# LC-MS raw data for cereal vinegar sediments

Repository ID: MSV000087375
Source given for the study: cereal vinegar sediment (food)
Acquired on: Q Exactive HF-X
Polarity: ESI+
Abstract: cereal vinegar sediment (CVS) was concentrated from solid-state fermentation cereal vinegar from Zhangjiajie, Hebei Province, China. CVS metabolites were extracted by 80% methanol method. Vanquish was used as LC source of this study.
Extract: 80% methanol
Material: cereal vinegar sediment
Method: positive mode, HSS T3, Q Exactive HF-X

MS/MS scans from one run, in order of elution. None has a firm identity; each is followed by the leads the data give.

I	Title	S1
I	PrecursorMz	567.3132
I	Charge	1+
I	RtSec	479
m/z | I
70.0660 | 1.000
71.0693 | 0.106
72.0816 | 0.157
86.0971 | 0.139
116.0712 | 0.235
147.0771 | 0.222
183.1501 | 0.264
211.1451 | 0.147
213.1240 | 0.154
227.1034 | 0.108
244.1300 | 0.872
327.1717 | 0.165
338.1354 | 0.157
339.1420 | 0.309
By mass alone: 147.0771 C5H11N2O3+, 116.0712 C5H10NO2+, 86.0971 C5H12N+, 72.0816 C4H10N+, 70.0660 C4H8N+. Ranked ion formulas (unconfirmed): C26H43N6O8+ (93% of fragment height).

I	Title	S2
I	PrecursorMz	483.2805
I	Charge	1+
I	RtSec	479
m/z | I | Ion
70.0659 | 1.000 | C4H8N+
72.0816 | 0.250 | C4H10N+
86.0971 | 0.538 | C5H12N+
110.0717 | 0.210 | C5H8N3+
116.0712 | 0.482 | C5H10NO2+
128.0711 | 0.830 | C6H10NO2+
177.0554 | 0.262 | C10H9O3+
227.1396 | 0.745 | C11H19N2O3+
229.1554 | 0.249 | C11H21N2O3+
241.1548 | 0.188 | C12H21N2O3+
245.1132 | 0.194 | 
255.1342 | 0.704 | C12H19N2O4+
395.1233 | 0.376 | 
465.1677 | 0.191 | 
Likely formula C23H38N4O7 ([M+H]+, ion C23H39N4O7+). Confidence 0.85.

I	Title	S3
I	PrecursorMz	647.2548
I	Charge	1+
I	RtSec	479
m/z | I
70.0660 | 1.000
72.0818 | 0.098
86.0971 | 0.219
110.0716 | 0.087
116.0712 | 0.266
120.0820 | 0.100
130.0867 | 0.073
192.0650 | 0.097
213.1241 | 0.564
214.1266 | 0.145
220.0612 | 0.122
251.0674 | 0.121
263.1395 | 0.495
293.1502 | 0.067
By mass alone: 130.0867 C6H12NO2+, 116.0712 C5H10NO2+, 110.0716 C5H8N3+, 86.0971 C5H12N+, 70.0660 C4H8N+.

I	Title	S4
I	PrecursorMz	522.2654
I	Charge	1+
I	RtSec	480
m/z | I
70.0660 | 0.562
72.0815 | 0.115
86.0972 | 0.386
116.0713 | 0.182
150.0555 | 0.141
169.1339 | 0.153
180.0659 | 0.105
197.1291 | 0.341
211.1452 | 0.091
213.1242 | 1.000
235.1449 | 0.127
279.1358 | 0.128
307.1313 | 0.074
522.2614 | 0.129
By mass alone: 116.0713 C5H10NO2+, 86.0972 C5H12N+, 72.0815 C4H10N+, 70.0660 C4H8N+. Ranked ion formulas (unconfirmed): C22H40N3O11+ (93% of fragment height).

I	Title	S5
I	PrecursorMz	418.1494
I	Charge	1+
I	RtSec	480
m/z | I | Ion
70.0660 | 0.711 | C4H8N+
72.0816 | 0.137 | C4H10N+
86.0972 | 0.510 | C5H12N+
98.0608 | 0.161 | C5H8NO+
116.0712 | 0.304 | C5H10NO2+
126.0554 | 0.092 | C6H8NO2+
128.0712 | 0.153 | C6H10NO2+
144.1025 | 0.135 | C7H14NO2+
146.0818 | 0.170 | C6H12NO3+
178.0868 | 0.988 | C10H12NO2+
190.0538 | 0.331 | 
213.1242 | 1.000 | 
275.1401 | 0.212 | 
418.1475 | 0.272 | C21H24NO8+ (precursor)
Ion formula probably C21H24NO8+. Confidence 0.56.

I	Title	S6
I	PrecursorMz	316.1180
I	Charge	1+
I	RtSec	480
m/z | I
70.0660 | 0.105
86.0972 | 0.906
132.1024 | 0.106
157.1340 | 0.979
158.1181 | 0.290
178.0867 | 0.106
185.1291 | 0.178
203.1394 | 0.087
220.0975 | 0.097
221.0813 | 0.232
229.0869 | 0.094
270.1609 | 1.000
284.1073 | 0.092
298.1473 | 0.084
Ion formula probably C17H18NO5+. This ion alone may not settle the call.

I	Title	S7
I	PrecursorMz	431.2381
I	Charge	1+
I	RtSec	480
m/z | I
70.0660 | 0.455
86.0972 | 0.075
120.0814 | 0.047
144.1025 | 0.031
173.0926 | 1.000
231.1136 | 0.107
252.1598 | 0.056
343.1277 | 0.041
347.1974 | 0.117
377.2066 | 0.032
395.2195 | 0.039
By mass alone: 173.0926 C7H13N2O3+, 86.0972 C5H12N+, 70.0660 C4H8N+. Ranked ion formulas (unconfirmed): C20H35N2O8+ (90% of fragment height); C19H32N6NaO4+ (97% of fragment height).

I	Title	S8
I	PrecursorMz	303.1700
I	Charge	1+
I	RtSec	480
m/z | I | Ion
70.0659 | 0.253 | C4H8N+
86.0972 | 0.119 | C5H12N+
98.0971 | 0.157 | C6H12N+
125.0715 | 0.084 | C6H9N2O+ (loss of C11H14O2)
132.1023 | 0.072 | C6H14NO2+ (loss of C11H9NO)
144.1024 | 0.183 | C7H14NO2+ (loss of C10H9NO)
178.0868 | 0.382 | C10H12NO2+ (loss of C7H11NO)
193.0863 | 0.791 | C11H13O3+ (loss of C6H10N2)
206.0817 | 0.089 | C11H12NO3+ (loss of C6H11N)
211.1810 | 0.154 | 
257.1865 | 0.854 | 
275.1399 | 0.210 | C15H19N2O3+ (loss of C2H4)
285.1610 | 0.151 | C17H21N2O2+ (loss of H2O)
303.1718 | 1.000 | C17H23N2O3+ (precursor)
Ion formula C17H23N2O3+; adduct and structure open. This ion alone may not settle the call. Confidence 0.95.
